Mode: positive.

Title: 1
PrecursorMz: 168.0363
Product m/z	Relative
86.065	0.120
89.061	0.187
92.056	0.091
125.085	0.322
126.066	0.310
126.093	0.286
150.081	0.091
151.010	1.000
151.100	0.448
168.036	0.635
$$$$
Losses from the precursor: NH3 to 151.010. Eluted at 15.4 min.

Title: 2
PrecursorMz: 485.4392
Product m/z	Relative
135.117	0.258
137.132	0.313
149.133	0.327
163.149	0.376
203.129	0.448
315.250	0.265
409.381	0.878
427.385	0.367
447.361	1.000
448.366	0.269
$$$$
Small ions: 163.149 C12H19+, 149.133 C11H17+. Eluted at 15.4 min.

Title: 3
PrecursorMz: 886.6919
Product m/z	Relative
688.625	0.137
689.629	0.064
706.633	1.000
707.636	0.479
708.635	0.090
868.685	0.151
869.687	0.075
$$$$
Probably HexCer 44:2;O5, C50H95NO11, as [M+H]+. A better scan would help confirm this. Confidence 0.74. Eluted at 15.7 min.
Annotated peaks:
  688.625 C44H82NO4+
  706.633 C44H84NO5+
  868.685 C50H94NO10+ loss of H2O

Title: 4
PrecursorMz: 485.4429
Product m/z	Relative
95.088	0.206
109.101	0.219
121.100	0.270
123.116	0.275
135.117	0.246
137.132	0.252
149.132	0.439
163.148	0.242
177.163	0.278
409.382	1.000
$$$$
Best ion formula, uncertain: C32H57N2O+. This ion alone may not settle the call. Confidence 0.78. Eluted at 15.8 min.
Annotated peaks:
  109.101 C8H13+
  121.100 C9H13+
  123.116 C9H15+
  135.117 C10H15+
  137.132 C10H17+
  149.132 C11H17+
  163.148 C12H19+
  177.163 C13H21+
  409.382 C30H49+ loss of C2H8N2O

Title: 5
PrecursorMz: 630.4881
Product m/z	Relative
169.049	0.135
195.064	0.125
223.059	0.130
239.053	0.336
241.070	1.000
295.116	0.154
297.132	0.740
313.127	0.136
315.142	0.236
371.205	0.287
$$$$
Best ion formula, uncertain: C35H68NO8+. Confidence 0.56. Eluted at 15.8 min.
Annotated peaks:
  169.049 C8H9O4+
  195.064 C10H11O4+
  223.059 C11H11O5+
  239.053 C11H11O6+
  241.070 C11H13O6+
  295.116 C15H19O6+
  297.132 C15H21O6+
  313.127 C15H21O7+
  315.142 C15H23O7+

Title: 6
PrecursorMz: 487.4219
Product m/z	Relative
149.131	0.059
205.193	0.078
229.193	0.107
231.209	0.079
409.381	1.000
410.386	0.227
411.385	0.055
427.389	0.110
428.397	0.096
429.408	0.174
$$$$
Formula candidates: C31H55N2O2+, score 0.14. Eluted at 16.0 min.

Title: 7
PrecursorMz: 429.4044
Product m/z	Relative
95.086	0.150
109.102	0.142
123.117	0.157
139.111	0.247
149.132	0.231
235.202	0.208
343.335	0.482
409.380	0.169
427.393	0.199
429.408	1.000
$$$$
Formula candidates: C30H53O+, score 0.21. Small ions: 123.117 C9H15+, 109.102 C8H13+, 95.086 C7H11+. Eluted at 16.1 min.

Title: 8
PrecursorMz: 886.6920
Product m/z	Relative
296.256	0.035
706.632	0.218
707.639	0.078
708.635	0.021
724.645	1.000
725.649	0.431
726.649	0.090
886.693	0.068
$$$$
Tentatively the lipid HexCer 44:2;O5 (C50H95NO11, [M+H]+). A better scan would help confirm this. Confidence 0.54. Eluted at 16.2 min.
Annotated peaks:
  706.632 C44H84NO5+
  724.645 C44H86NO6+
  886.693 C50H96NO11+ (precursor)

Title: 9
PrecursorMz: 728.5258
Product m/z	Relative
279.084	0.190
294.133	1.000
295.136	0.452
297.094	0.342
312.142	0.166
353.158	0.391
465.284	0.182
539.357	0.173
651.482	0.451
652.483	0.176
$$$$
Formula candidates: C40H75NO8P+, score 0.26. Eluted at 16.3 min.

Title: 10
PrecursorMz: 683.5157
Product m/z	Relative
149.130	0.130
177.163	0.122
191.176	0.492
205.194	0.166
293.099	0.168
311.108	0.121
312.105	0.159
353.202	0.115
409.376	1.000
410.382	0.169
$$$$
Best ion formula, uncertain: C38H71N2O8+. This ion alone may not settle the call. Confidence 0.58. Eluted at 16.4 min.
Annotated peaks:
  177.163 C13H21+
  191.176 C9H23N2O2+
  205.194 C15H25+
  312.105 C14H18NO7+
  409.376 C25H49N2O2+

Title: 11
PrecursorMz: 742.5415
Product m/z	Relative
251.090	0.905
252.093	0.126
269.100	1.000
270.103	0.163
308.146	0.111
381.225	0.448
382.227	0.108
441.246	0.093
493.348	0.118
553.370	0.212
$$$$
Best ion formula, uncertain: C41H77NO8P+. A better scan would help confirm this. Eluted at 16.4 min.

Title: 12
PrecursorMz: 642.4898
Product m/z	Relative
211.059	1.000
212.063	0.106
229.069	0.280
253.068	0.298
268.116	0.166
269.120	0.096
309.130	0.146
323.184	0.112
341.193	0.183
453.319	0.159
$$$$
Likely formula C36H64O8 ([M+NH4]+, ion C36H68NO8+). Confidence 0.88. Eluted at 16.6 min.
Annotated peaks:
  211.059 C10H11O5+
  229.069 C10H13O6+
  253.068 C12H13O6+
  268.116 C13H18NO5+
  323.184 C18H27O5+
  453.319 C26H45O6+

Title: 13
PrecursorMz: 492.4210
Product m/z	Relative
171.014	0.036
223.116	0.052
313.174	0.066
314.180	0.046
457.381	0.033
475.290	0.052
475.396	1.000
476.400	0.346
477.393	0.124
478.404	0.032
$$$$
Formula candidates: C34H54NO+, score 0.66. Losses from the precursor: NH3 to 475.396. Eluted at 16.6 min.

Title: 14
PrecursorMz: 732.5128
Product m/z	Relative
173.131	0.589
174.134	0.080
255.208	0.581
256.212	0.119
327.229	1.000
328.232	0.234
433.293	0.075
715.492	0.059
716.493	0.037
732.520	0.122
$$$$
[M+NH4]+ of C46H66O6; best candidate, uncertain: CC(C)c1ccc2c(c1)CCC1C(C)(C(=O)OCCOCCOCCOC(=O)C3(C)CCCC4(C)c5ccc(C(C)C)cc5CCC34)CCCC21C. Class: Prenol lipids. Confidence 0.62. Eluted at 16.7 min.
Structure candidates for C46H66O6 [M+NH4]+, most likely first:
  CC(C)c1ccc2c(c1)CCC1C(C)(C(=O)OCCOCCOCCOC(=O)C3(C)CCCC4(C)c5ccc(C(C)C)cc5CCC34)CCCC21C (0.62)
  not listed (0.38)
Annotated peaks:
  173.131 C13H17+
  255.208 C19H27+
  327.229 C22H31O2+
  433.293 C26H41O5+
  715.492 C46H67O6+ loss of NH3
  732.520 C46H70NO6+ (precursor)

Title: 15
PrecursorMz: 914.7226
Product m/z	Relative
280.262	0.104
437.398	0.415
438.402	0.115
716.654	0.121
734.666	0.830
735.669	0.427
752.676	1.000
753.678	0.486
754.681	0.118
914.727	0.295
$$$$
Losses from the precursor: C6H10O5 to 752.676, C6H12O6 to 734.666. Eluted at 16.8 min.

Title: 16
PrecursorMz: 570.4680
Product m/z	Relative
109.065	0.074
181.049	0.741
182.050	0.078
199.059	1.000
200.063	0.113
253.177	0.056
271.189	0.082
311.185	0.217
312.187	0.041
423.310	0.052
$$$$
Likely formula C33H60O6 ([M+NH4]+, ion C33H64NO6+). Confidence 0.83. Eluted at 17.0 min.
Structure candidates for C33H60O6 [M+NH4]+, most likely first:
  tris(2-ethylhexyl) cyclohexane-1,2,4-tricarboxylate, CCCCC(CC)COC(=O)C1CCC(C(=O)OCC(CC)CCCC)C(C(=O)OCC(CC)CCCC)C1 (0.16)
  tris(2-ethylhexyl) cyclohexane-1,2,3-tricarboxylate, CCCCC(CC)COC(=O)C1CCCC(C(=O)OCC(CC)CCCC)C1C(=O)OCC(CC)CCCC (0.09)
  tris(2-ethylhexyl) cyclohexane-1,3,5-tricarboxylate, CCCCC(CC)COC(=O)C1CC(C(=O)OCC(CC)CCCC)CC(C(=O)OCC(CC)CCCC)C1 (0.07)
  trioctyl cyclohexane-1,3,5-tricarboxylate, CCCCCCCCOC(=O)C1CC(C(=O)OCCCCCCCC)CC(C(=O)OCCCCCCCC)C1 (0.06)
  tris(6-methylheptyl) cyclohexane-1,2,3-tricarboxylate, CC(C)CCCCCOC(=O)C1CCCC(C(=O)OCCCCCC(C)C)C1C(=O)OCCCCCC(C)C (0.05)
  not listed (0.57)
Annotated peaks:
  109.065 C7H9O+
  181.049 C9H9O4+
  199.059 C9H11O5+
  253.177 C15H25O3+
  271.189 C15H27O4+
  311.185 C17H27O5+

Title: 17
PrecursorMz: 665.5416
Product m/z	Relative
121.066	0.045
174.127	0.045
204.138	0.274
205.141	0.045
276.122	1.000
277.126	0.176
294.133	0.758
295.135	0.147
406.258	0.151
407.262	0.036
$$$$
Best ion formula, uncertain: C39H73N2O6+. Confidence 0.51. Eluted at 17.2 min.
Annotated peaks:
  121.066 C8H9O+
  174.127 C12H16N+
  204.138 C13H18NO+
  276.122 C15H18NO4+
  294.133 C15H20NO5+

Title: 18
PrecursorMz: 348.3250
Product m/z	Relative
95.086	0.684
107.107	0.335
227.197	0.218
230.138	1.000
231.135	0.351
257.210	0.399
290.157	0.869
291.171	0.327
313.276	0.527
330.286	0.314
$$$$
Small ions: 95.086 C7H11+. Eluted at 17.2 min.

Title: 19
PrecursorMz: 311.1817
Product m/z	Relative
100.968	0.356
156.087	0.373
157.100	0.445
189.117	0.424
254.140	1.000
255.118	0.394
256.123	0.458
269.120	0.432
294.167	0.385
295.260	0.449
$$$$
Losses from the precursor: C4H8 to 255.118. Eluted at 17.2 min.

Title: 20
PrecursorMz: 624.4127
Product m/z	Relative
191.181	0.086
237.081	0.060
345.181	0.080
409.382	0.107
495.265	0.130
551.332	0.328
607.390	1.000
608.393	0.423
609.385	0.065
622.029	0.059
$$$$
Losses from the precursor: NH3 to 607.390. Eluted at 17.2 min.

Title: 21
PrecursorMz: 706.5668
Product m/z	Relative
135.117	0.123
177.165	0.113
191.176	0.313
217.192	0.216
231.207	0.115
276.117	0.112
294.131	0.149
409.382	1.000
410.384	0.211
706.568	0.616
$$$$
Small ions: 135.117 C10H15+. Eluted at 17.2 min.

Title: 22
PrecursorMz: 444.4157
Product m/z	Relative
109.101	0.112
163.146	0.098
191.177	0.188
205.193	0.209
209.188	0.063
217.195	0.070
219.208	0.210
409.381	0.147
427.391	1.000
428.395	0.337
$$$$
Likely formula C30H50O ([M+NH4]+, ion C30H54NO+). A better scan would help confirm this. Confidence 0.81. Eluted at 17.2 min.
Annotated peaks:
  109.101 C8H13+
  191.177 C14H23+
  205.193 C15H25+
  209.188 C14H25O+
  217.195 C16H25+
  219.208 C16H27+
  409.381 C30H49+ loss of H2O + NH3
  427.391 C30H51O+ loss of NH3

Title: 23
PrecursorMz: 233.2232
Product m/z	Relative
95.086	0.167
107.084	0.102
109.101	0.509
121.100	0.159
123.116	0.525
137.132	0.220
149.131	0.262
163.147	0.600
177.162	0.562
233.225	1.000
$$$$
Best ion formula, uncertain: C17H29+. Confidence 0.85. Eluted at 17.4 min.
Annotated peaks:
  95.086 C7H11+
  107.084 C8H11+
  109.101 C8H13+
  121.100 C9H13+
  123.116 C9H15+
  137.132 C10H17+ loss of C7H12
  149.131 C11H17+ loss of C6H12
  163.147 C12H19+ loss of C5H10
  177.162 C13H21+ loss of C4H8
  233.225 C17H29+ (precursor)

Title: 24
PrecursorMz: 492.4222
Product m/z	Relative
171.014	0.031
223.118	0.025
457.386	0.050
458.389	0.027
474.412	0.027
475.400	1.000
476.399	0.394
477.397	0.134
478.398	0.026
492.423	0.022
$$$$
Formula candidates: C27H58NO6+, score 0.71; C31H58NOS+, score 0.12. If C27H58NO6+: fragment formulas: 476.399 C26H54NO6+, 475.400 C27H55O6+, 457.386 C27H53O5+. Eluted at 17.4 min.

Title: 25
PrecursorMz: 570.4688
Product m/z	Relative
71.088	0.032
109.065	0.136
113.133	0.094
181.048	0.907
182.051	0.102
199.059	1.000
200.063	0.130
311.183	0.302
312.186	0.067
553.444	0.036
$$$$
Likely formula C33H60O6 ([M+NH4]+, ion C33H64NO6+). Confidence 0.83. Eluted at 17.5 min.
Structure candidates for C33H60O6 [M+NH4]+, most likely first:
  tris(2-ethylhexyl) cyclohexane-1,2,4-tricarboxylate, CCCCC(CC)COC(=O)C1CCC(C(=O)OCC(CC)CCCC)C(C(=O)OCC(CC)CCCC)C1 (0.16)
  tris(2-ethylhexyl) cyclohexane-1,2,3-tricarboxylate, CCCCC(CC)COC(=O)C1CCCC(C(=O)OCC(CC)CCCC)C1C(=O)OCC(CC)CCCC (0.09)
  tris(2-ethylhexyl) cyclohexane-1,3,5-tricarboxylate, CCCCC(CC)COC(=O)C1CC(C(=O)OCC(CC)CCCC)CC(C(=O)OCC(CC)CCCC)C1 (0.07)
  trioctyl cyclohexane-1,3,5-tricarboxylate, CCCCCCCCOC(=O)C1CC(C(=O)OCCCCCCCC)CC(C(=O)OCCCCCCCC)C1 (0.06)
  tris(6-methylheptyl) cyclohexane-1,2,3-tricarboxylate, CC(C)CCCCCOC(=O)C1CCCC(C(=O)OCCCCCC(C)C)C1C(=O)OCCCCCC(C)C (0.05)
  not listed (0.57)
Annotated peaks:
  109.065 C7H9O+
  113.133 C8H17+
  181.048 C9H9O4+
  199.059 C9H11O5+
  311.183 C17H27O5+

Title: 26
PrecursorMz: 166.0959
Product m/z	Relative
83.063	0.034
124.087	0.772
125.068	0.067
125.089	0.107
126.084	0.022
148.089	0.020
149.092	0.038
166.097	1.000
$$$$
Likely formula C8H11N3O ([M+H]+, ion C8H12N3O+). A better scan would help confirm this. Confidence 0.76. Eluted at 17.5 min.
Annotated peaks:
  124.087 C6H10N3+ loss of C2H2O
  166.097 C8H12N3O+ (precursor)

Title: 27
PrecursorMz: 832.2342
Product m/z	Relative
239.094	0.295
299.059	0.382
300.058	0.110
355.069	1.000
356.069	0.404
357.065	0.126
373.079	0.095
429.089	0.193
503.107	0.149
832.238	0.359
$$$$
Likely siloxane background ion. Confidence 0.95. Eluted at 17.7 min.

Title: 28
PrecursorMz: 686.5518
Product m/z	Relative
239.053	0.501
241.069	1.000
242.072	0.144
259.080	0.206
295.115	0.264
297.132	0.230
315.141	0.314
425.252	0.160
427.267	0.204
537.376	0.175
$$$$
Best ion formula, uncertain: C39H76NO8+. Confidence 0.59. Eluted at 18.0 min.
Annotated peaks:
  239.053 C11H11O6+
  241.069 C11H13O6+
  259.080 C11H15O7+
  295.115 C15H19O6+
  297.132 C15H21O6+
  315.141 C15H23O7+

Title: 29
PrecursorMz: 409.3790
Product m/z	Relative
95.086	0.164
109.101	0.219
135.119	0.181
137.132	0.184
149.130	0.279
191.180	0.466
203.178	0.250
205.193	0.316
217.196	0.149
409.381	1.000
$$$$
The ion is C30H49+. A better scan would help confirm this. Confidence 0.93. Eluted at 18.0 min.
Annotated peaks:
  95.086 C7H11+
  109.101 C8H13+
  137.132 C10H17+
  191.180 C14H23+
  203.178 C15H23+
  205.193 C15H25+
  217.196 C16H25+
  409.381 C30H49+ (precursor)

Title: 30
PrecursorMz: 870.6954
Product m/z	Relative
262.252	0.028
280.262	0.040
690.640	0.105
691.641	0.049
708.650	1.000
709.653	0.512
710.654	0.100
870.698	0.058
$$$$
Likely formula C50H95NO10 ([M+H]+, ion C50H96NO10+). Confidence 0.78. Eluted at 18.1 min.
Annotated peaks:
  690.640 C44H84NO4+
  708.650 C44H86NO5+
  709.653 C48H85O3+
  870.698 C50H96NO10+ (precursor)

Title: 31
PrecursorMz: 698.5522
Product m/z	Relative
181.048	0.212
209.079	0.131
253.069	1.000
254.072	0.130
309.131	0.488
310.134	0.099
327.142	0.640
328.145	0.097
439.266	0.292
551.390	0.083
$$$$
Likely formula C40H72O8 ([M+NH4]+, ion C40H76NO8+). Confidence 0.85. Eluted at 18.2 min.
Annotated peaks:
  181.048 C9H9O4+
  209.079 C11H13O4+
  253.069 C12H13O6+
  309.131 C16H21O6+
  327.142 C16H23O7+

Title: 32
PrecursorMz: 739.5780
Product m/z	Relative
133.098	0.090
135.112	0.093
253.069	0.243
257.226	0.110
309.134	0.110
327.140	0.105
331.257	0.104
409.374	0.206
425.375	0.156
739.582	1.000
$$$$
Unassigned. Eluted at 18.2 min.

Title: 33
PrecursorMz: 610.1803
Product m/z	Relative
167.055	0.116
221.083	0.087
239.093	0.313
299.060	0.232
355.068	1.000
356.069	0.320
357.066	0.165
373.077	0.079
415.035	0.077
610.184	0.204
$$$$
Likely siloxane background ion. Confidence 0.95. Eluted at 18.3 min.

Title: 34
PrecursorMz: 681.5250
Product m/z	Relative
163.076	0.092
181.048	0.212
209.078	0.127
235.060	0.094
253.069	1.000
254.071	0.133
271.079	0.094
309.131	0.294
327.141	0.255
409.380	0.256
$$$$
Best ion formula, uncertain: C40H73O8+. This ion alone may not settle the call. Confidence 0.61. Eluted at 18.3 min.
Annotated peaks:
  163.076 C10H11O2+
  181.048 C9H9O4+
  235.060 C12H11O5+
  253.069 C12H13O6+
  271.079 C12H15O7+
  309.131 C16H21O6+

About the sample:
Source given for the study: eudicotyledons
Instrument: Maxis II q-TOF
Preparation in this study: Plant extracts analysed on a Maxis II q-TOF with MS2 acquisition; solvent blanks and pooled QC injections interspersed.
This injection: material: stem
Study: Various plant parts
MassIVE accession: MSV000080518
